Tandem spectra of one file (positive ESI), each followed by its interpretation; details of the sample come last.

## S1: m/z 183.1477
97.967|6
109.026|8
116.970|13
122.048|8
124.970|7
137.097|11 <C9H13O+ (loss of CH6N2)>
152.050|9
153.104|7 <C8H13N2O+ (loss of C2H6)>
155.045|5
156.137|100 <C9H18NO+ (loss of HCN)>
157.147|14
183.149|26 <C10H19N2O+ precursor>
ID: Likely formula C10H18N2O ([M+H]+, ion C10H19N2O+). This scan alone may not settle the call. Eluted at 221 s.

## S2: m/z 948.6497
319.246|6 <C17H35O5+>
337.253|7 <C24H33O+>
338.258|4
412.282|23
414.285|4
430.294|24
431.299|7
448.299|10
466.314|12
467.322|6
488.297|100
489.297|21
504.261|7
505.266|5
717.936|5
931.620|14 <C52H87N2O12+ (loss of NH3)>
932.625|12 <C51H86N3O12+ (loss of CH4)>
933.643|5
948.657|7 <C52H90N3O12+ precursor>
ID: [2M+NH4]+ of C26H43NO6; probably glycocholic acid, CC(CCC(=O)NCC(=O)O)C1CCC2C3C(O)CC4CC(O)CCC4(C)C3CC(O)C12C or a near isomer. Another ion of the same compound would help confirm this. Eluted at 252 s.

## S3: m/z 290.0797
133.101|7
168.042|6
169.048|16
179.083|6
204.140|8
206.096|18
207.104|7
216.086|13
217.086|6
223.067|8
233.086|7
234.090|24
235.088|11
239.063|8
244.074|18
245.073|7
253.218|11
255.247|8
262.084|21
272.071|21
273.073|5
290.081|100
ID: Ion formula probably C18H12NO3+. Eluted at 255 s.

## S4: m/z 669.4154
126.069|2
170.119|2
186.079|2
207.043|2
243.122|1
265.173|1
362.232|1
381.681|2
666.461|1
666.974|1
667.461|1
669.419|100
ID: Ion formula probably C34H62NaO11+. Another ion of the same compound would help confirm this. Eluted at 407 s.

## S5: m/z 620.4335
165.090|23 <C10H13O2+>
177.114|12
233.195|26
258.285|17
277.218|22 <C18H29O2+>
522.646|14
603.407|69 <C32H59O10+ (loss of NH3)>
620.437|100 <C32H62NO10+ precursor>
ID: Tentatively Igepal CA, CC(C)(C)CC(C)(C)c1ccc(OCCOCCOCCOCCOCCOCCOCCOCCOCCO)cc1 (C32H58O10, [M+NH4]+). This scan alone may not settle the call. Eluted at 410 s.
Candidates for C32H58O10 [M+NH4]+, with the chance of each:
54% Igepal CA, CC(C)(C)CC(C)(C)c1ccc(OCCOCCOCCOCCOCCOCCOCCOCCOCCO)cc1
12% CCCCCCCCc1ccc(OCCOCCOCCOCCOCCOCCOCCOCCOCCO)cc1
34% not listed

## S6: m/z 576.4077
121.065|7 <C8H9O+>
133.084|5 <C6H13O3+>
147.079|7 <C10H11O+>
166.091|5
179.903|4
233.190|12 <C16H25O+>
265.157|5 <C19H21O+>
277.218|11 <C18H29O2+>
316.087|5
318.212|4
327.215|5 <C18H31O5+>
447.260|8 <C22H39O9+>
486.589|5
534.156|7
559.385|35 <C30H55O9+ (loss of NH3)>
560.387|9
576.409|100 <C30H58NO9+ precursor>
ID: Tentatively Anapoe-X-114, CC(C)(C)CC(C)(C)c1ccc(OCCOCCOCCOCCOCCOCCOCCOCCO)cc1 (C30H54O9, [M+NH4]+). Eluted at 412 s.
Candidates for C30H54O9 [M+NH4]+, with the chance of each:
69% Anapoe-X-114, CC(C)(C)CC(C)(C)c1ccc(OCCOCCOCCOCCOCCOCCOCCOCCO)cc1
4% CCCCCCCCc1ccc(OCCOCCOCCOCCOCCOCCOCCOCCO)cc1
27% not listed

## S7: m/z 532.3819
121.065|28 <C8H9O+>
133.086|17
167.094|6
175.101|5
177.131|10
207.171|5
209.117|12 <C12H17O3+>
211.133|6 <C12H19O3+>
221.142|7
233.188|20 <C16H25O+>
234.189|6
277.215|23 <C18H29O2+>
321.234|15
399.962|8
403.229|19 <C20H35O8+>
404.234|10
471.334|7 <C26H47O7+ (loss of C2H7NO)>
515.356|81 <C28H51O8+ (loss of NH3)>
516.354|35 <C27H50NO8+ (loss of CH4)>
516.426|8
517.352|10
532.382|100 <C28H54NO8+ precursor>
ID: The ion is C28H54NO8+. Likely class: Benzene and substituted derivatives. This scan alone may not settle the call. Eluted at 413 s.

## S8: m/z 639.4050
133.084|3 <C6H13O3+>
212.009|2
315.177|2
332.219|2
442.221|3
488.196|3
553.302|4 <C27H46NaO10+ (loss of C6H14)>
636.465|3
639.407|100 <C33H60NaO10+ precursor>
ID: [M+Na]+ of C33H60O10; a weak lead is Nonoxynol-9, CCCCCCCCCc1ccc(OCCOCCOCCOCCOCCOCCOCCOCCOCCO)cc1 or something close to it. Another ion of the same compound would help confirm this. Eluted at 461 s.

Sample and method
Organism: Cyanobacteria
MS platform: maXis
Preparation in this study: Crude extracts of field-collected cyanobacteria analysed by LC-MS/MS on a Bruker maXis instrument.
Method: maXis LC-MS/MS
Material: field-collected marine cyanobacteria crude extract
Project: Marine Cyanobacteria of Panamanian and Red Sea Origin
